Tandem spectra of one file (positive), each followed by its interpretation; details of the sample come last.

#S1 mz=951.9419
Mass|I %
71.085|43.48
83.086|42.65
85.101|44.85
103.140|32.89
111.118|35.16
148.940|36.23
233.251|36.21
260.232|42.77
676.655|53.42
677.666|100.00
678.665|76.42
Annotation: Best ion formula, uncertain: C60H123N2O5+. Another ion of the same compound would help confirm this.

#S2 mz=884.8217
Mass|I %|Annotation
95.086|18.84|C7H11+
161.133|28.42|C12H17+
198.133|19.90|
234.978|17.52|
325.961|17.43|
369.352|100.00|C27H45+
753.592|21.95|
816.677|20.74|
Annotation: Tentatively the lipid CE 34:5 (C61H102O2, [M+NH4]+). Confidence 0.51.

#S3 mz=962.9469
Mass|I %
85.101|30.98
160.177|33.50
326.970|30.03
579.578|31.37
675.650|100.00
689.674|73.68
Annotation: Best ion formula, uncertain: C62H124NO5+.

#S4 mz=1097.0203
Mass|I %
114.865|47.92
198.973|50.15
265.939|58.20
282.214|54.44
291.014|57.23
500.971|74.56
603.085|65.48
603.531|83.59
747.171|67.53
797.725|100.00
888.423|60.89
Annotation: Best ion formula, uncertain: C71H134NO6+. Much of the strong signal is not assigned to this ion.

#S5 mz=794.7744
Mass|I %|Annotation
56.062|12.20|
74.939|14.60|
87.953|14.01|
294.230|14.84|
301.287|40.72|C22H37+
313.284|19.81|
383.367|100.00|C28H47+
434.253|17.25|
619.879|23.45|
Annotation: Best ion formula, uncertain: C54H100NO2+. Confidence 0.74.
Chance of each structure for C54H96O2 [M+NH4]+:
  CCCCCCCCCCCCCCCCCCCCCCCCCC(=O)OC1CCC2(C)C(=CCC3C2CCC2(C)C(C(C)C=CC(C)C(C)C)CCC32)C1 (0.09)
  CCCCCCCCCCCCCCCCCCCCCCCC(=O)OC1CCC2(C)C(CCC3(C)C2CCC2=C4CC(C)(C)CCC4(C)CCC23C)C1(C)C (0.05)
  CCCCCCCCCCCCCCCCCCCCCCCC(=O)OC1CCC2(C)C(CCC3(C)C2CC=C2C4CC(C)(C)CCC4(C)CCC23C)C1(C)C (0.05)
  not listed (0.81)

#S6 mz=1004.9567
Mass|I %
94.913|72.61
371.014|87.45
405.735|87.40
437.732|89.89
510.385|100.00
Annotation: Best ion formula, uncertain: C64H126NO6+. Much of the strong signal is not assigned to this ion.

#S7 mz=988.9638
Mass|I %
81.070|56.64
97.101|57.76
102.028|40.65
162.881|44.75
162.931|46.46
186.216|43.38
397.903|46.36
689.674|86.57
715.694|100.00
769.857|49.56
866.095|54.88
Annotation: Best ion formula, uncertain: C64H126NO5+.

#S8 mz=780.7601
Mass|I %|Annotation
61.981|4.96|
71.085|7.18|C5H11+
72.936|6.35|
83.085|7.70|C6H11+
135.116|14.07|C10H15+
147.116|8.99|C11H15+
158.116|6.49|C8H16NO2+
161.132|11.41|C12H17+
243.210|9.47|C18H27+
251.086|6.87|
369.350|100.00|C27H45+
423.372|6.82|
462.267|7.39|
Annotation: Likely the lipid CE 26:1 (C53H94O2, [M+NH4]+). Confidence 0.72.

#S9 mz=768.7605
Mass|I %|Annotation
172.827|20.90|
211.065|24.16|
369.350|100.00|C27H45+
383.367|54.74|C28H47+
Annotation: Tentatively SE 28:1/24:0, CCCCCCCCCCCCCCCCCCCCCCCC(=O)OC1CCC2(C)C(=CCC3C2CCC2(C)C(C(C)CCC(C)C(C)C)CCC32)C1 or a related isomer (C52H94O2, [M+NH4]+). Confidence 0.64.
Chance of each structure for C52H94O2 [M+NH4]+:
  SE 28:1/24:0, CCCCCCCCCCCCCCCCCCCCCCCC(=O)OC1CCC2(C)C(=CCC3C2CCC2(C)C(C(C)CCC(C)C(C)C)CCC32)C1 (0.12)
  CCCCCCCCCCCCCCCCCCCCCCC(=O)OC1CCC2(C)C(=CCC3C2CCC2(C)C(C(C)CCC(CC)C(C)C)CCC32)C1 (0.03)
  not listed (0.85)

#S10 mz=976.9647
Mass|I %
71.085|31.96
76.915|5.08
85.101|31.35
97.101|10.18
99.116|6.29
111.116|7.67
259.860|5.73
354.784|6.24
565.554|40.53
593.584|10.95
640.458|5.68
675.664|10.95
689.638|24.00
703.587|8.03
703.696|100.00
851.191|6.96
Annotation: Not annotated.

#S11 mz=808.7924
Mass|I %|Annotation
67.928|4.07|
88.995|3.60|
120.037|4.08|
135.117|7.44|C10H15+
147.116|8.47|C11H15+
161.132|4.82|C12H17+
175.147|4.35|C13H19+
203.178|7.82|C15H23+
205.027|4.83|
211.800|4.89|
287.274|5.63|
369.306|6.64|
369.351|100.00|C27H45+
Annotation: Tentatively the lipid CE 28:1 (C55H98O2, [M+NH4]+). Confidence 0.63.

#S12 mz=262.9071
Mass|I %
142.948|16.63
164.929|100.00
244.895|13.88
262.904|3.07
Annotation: Likely inorganic or metal-containing ion. Confidence 0.80.

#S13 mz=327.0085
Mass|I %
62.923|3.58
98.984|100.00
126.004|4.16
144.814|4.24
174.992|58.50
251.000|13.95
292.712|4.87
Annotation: Best ion formula, uncertain: C9H19Cl3O4P+. Confidence 0.80.
Chance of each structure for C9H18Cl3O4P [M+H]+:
  Tris(2-chloropropyl) phosphate, CC(Cl)COP(=O)(OCC(C)Cl)OCC(C)Cl (0.39)
  Tris(1-chloro-2-propyl)phosphate, CC(CCl)OP(=O)(OC(C)CCl)OC(C)CCl (0.17)
  bis(1-chloropropan-2-yl) 2-chloropropyl phosphate, CC(Cl)COP(=O)(OC(C)CCl)OC(C)CCl (0.06)
  1-chloropropan-2-yl bis(2-chloropropyl) phosphate, CC(Cl)COP(=O)(OCC(C)Cl)OC(C)CCl (0.04)
  Tris(3-chloropropyl) phosphate, O=P(OCCCCl)(OCCCCl)OCCCCl (0.04)
  not listed (0.30)

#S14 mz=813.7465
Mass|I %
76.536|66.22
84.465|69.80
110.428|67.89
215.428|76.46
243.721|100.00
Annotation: The ion is C55H98NaO2+. Another ion of the same compound would help confirm this. Much of the strong signal is not assigned to this ion.

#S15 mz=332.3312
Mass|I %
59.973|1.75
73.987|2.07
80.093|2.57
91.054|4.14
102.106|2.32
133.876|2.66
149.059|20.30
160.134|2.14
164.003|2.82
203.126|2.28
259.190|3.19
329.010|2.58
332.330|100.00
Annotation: Best ion formula, uncertain: C23H42N+.

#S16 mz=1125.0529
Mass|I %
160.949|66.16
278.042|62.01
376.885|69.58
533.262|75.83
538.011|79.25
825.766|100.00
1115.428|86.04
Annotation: Best ion formula, uncertain: C73H138NO6+.

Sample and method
Organism or sample type: Homo sapiens
Acquired on: Thermo Q Exactive Orbitrap
Material: prostate cancer cells
Genotype: THEM6 overexpression
Strain: CWR22res
Extract: butanol-methanol 1:1
Sample: condition: CWR22res_T6_OE; chromatography: Reversed phase; Acquity CSH C18 (100 x 2.1mm, 1.7um)
Project: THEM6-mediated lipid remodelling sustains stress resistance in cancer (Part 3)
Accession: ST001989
